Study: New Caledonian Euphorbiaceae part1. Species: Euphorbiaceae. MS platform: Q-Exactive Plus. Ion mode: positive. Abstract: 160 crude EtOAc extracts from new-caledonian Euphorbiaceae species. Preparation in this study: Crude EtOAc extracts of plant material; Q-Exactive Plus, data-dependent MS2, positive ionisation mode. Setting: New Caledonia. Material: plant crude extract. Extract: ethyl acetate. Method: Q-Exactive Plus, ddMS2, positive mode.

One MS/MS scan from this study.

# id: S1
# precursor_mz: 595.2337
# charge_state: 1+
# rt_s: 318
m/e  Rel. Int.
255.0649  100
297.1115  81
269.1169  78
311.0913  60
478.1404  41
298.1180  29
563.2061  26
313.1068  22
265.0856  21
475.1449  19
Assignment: Formula: undetermined. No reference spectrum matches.
